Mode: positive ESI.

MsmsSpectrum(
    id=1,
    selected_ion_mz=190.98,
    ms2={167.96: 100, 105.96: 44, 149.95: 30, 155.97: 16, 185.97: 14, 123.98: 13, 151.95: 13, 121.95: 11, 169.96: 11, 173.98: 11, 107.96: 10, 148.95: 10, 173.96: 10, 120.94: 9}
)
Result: Likely inorganic or metal-containing ion. A better scan would help confirm this. Estimated probability 0.57. Eluted at 790 s.

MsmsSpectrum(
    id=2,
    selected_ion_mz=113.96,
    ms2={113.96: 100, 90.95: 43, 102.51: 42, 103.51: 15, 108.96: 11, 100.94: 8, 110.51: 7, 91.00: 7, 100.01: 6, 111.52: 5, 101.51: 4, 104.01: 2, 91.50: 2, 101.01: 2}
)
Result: Likely inorganic or metal-containing ion. A better scan would help confirm this. Estimated probability 0.75. Eluted at 792 s.

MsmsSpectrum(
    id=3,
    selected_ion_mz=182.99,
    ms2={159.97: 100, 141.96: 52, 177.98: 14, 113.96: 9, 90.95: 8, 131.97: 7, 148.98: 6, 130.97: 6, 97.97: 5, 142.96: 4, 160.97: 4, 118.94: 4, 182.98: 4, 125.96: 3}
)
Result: Likely inorganic or metal-containing ion. A better scan would help confirm this. Estimated probability 0.62. Eluted at 793 s.

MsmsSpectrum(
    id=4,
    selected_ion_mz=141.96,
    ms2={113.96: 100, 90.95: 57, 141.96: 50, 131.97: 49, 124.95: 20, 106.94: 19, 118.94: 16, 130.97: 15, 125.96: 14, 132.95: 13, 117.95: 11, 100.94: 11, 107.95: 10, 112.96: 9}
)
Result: Likely inorganic or metal-containing ion. A better scan would help confirm this. Estimated probability 0.73. Eluted at 793 s.

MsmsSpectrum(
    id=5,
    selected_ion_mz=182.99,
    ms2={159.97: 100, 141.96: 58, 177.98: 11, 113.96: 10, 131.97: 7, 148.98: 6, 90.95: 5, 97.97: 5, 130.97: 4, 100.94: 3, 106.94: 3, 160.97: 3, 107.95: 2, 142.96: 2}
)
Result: Likely inorganic or metal-containing ion. A better scan would help confirm this. Estimated probability 0.70. Eluted at 794 s.

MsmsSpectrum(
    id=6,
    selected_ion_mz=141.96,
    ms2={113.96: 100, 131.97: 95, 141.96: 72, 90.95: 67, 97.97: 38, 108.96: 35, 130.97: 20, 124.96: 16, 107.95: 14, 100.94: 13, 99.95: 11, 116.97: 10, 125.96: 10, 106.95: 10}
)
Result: Likely inorganic or metal-containing ion. A better scan would help confirm this. Estimated probability 0.72. Eluted at 795 s.

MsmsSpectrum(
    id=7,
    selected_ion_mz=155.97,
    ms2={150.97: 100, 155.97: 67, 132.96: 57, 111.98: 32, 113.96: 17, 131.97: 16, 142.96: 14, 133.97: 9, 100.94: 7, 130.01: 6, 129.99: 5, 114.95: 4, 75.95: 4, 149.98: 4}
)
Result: Likely inorganic or metal-containing ion. A better scan would help confirm this. Estimated probability 0.67. Eluted at 795 s.

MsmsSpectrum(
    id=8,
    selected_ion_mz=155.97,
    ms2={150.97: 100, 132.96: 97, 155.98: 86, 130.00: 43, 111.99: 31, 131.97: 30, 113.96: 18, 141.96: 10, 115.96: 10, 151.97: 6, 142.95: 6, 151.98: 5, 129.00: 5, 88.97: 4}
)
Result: Likely inorganic or metal-containing ion. A better scan would help confirm this. Estimated probability 0.72. Eluted at 796 s.

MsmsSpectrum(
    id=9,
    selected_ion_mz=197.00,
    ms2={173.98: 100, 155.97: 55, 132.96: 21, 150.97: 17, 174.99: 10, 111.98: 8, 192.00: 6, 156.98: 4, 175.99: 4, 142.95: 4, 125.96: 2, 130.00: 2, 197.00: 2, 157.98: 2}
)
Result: Likely inorganic or metal-containing ion. A better scan would help confirm this. Estimated probability 0.59. Eluted at 796 s.

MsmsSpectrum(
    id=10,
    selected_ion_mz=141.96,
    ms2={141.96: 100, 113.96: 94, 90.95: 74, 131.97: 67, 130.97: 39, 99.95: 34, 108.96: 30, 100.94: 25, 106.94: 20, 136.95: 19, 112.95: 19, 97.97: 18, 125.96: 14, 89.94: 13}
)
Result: Likely inorganic or metal-containing ion. A better scan would help confirm this. Estimated probability 0.78. Eluted at 796 s.

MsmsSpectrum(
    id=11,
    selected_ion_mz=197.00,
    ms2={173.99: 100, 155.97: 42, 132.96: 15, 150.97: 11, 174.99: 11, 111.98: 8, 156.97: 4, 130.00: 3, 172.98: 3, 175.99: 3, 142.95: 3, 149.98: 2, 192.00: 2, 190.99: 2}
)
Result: Likely inorganic or metal-containing ion. A better scan would help confirm this. Estimated probability 0.76. Eluted at 797 s.

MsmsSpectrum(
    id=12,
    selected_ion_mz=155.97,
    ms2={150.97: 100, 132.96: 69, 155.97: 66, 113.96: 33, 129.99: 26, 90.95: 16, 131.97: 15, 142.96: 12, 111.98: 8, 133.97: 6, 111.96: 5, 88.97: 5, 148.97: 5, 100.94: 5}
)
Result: Likely inorganic or metal-containing ion. A better scan would help confirm this. Estimated probability 0.74. Eluted at 798 s.

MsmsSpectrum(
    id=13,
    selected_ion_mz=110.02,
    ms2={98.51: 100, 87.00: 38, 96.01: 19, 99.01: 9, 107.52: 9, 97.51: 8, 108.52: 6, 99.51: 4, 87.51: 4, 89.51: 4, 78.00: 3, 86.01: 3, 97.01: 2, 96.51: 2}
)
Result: Reads as magnesium adduct ion (MgC2H7O2Na+). A better scan would help confirm this. Estimated probability 0.78. Eluted at 798 s.

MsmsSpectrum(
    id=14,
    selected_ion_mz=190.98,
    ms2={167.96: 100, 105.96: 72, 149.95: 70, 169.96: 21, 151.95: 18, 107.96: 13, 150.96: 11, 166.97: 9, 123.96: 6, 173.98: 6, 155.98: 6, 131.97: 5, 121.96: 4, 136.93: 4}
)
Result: Likely inorganic or metal-containing ion. A better scan would help confirm this. Estimated probability 0.66. Eluted at 798 s.

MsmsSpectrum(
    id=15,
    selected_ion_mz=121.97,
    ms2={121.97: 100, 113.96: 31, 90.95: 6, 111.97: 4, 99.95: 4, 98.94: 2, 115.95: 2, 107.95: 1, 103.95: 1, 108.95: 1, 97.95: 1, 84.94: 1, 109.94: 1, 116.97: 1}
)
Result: Likely inorganic or metal-containing ion. A better scan would help confirm this. Estimated probability 0.56. Eluted at 799 s.

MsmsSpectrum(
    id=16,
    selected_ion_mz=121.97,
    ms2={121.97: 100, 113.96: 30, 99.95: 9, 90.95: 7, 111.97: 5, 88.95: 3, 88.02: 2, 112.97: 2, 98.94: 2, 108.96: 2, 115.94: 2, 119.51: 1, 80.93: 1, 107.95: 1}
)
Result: Likely inorganic or metal-containing ion. A better scan would help confirm this. Estimated probability 0.68. Eluted at 800 s.

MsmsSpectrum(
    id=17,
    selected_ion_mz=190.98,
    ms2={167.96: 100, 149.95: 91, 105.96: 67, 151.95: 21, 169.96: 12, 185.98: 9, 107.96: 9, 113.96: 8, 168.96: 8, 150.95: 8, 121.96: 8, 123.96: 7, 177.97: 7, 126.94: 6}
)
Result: Likely inorganic or metal-containing ion. A better scan would help confirm this. Estimated probability 0.74. Eluted at 800 s.

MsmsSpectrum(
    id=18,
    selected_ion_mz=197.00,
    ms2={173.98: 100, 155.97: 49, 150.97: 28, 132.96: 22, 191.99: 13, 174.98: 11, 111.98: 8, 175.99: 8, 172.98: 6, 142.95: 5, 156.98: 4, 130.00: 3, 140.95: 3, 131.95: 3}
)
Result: Likely inorganic or metal-containing ion. A better scan would help confirm this. Estimated probability 0.57. Eluted at 800 s.

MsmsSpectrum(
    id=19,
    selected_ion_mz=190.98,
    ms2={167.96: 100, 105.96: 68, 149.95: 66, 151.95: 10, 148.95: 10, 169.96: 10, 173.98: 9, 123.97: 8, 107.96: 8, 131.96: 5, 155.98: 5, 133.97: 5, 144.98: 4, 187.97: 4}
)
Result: Likely inorganic or metal-containing ion. A better scan would help confirm this. Estimated probability 0.75. Eluted at 801 s.

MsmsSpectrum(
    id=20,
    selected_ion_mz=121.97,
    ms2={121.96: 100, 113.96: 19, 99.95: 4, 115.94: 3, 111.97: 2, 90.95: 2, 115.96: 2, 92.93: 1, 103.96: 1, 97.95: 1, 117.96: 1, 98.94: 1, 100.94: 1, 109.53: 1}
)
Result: Likely inorganic or metal-containing ion. A better scan would help confirm this. Estimated probability 0.70. Eluted at 802 s.

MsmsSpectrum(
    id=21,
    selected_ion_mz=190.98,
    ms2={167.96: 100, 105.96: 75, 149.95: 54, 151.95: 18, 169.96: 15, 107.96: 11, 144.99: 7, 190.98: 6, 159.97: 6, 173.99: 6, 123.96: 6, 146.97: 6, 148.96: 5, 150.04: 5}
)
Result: Likely inorganic or metal-containing ion. A better scan would help confirm this. Estimated probability 0.61. Eluted at 802 s.

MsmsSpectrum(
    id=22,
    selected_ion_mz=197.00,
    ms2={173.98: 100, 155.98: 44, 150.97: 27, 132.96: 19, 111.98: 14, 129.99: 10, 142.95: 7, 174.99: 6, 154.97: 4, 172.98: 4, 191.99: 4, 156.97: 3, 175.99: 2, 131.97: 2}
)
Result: Likely inorganic or metal-containing ion. A better scan would help confirm this. Estimated probability 0.76. Eluted at 802 s.

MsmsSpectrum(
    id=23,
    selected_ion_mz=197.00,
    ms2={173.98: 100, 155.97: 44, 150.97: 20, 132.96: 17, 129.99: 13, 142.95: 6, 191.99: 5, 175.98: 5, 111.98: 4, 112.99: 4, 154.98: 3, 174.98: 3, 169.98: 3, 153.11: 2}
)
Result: Likely inorganic or metal-containing ion. A better scan would help confirm this. Estimated probability 0.77. Eluted at 803 s.

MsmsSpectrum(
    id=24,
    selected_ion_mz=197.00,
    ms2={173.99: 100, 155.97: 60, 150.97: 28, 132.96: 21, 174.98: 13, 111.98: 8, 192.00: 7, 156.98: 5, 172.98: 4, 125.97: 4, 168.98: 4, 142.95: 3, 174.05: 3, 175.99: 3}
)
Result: Likely inorganic or metal-containing ion. A better scan would help confirm this. Estimated probability 0.76. Eluted at 804 s.

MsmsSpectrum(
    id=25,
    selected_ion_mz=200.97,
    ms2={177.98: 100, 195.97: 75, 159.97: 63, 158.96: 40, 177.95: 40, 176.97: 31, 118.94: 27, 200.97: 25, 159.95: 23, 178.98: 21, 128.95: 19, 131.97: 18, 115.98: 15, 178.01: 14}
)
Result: Likely inorganic or metal-containing ion. A better scan would help confirm this. Estimated probability 0.67. Eluted at 805 s.

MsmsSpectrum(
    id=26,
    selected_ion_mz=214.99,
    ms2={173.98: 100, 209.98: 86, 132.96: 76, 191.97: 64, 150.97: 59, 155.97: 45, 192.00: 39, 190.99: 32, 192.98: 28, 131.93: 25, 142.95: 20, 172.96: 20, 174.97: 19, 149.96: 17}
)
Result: Likely inorganic or metal-containing ion. A better scan would help confirm this. Estimated probability 0.63. Eluted at 805 s.

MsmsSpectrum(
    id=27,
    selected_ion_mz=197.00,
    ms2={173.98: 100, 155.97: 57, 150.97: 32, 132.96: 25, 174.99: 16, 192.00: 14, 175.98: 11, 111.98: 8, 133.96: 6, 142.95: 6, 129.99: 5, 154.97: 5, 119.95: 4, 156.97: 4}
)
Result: Likely inorganic or metal-containing ion. A better scan would help confirm this. Estimated probability 0.78. Eluted at 806 s.

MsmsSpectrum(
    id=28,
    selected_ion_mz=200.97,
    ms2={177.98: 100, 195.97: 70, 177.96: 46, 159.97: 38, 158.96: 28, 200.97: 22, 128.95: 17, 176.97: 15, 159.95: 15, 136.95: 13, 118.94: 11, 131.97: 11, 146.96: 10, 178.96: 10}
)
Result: Likely inorganic or metal-containing ion. A better scan would help confirm this. Estimated probability 0.64. Eluted at 806 s.

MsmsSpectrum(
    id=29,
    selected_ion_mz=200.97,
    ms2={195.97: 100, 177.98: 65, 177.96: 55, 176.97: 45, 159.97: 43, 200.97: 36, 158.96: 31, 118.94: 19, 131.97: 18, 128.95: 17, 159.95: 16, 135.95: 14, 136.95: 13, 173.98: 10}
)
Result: Likely inorganic or metal-containing ion. A better scan would help confirm this. Estimated probability 0.60. Eluted at 807 s.

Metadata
Instrument: maXis 4G
Run type: blank
Project: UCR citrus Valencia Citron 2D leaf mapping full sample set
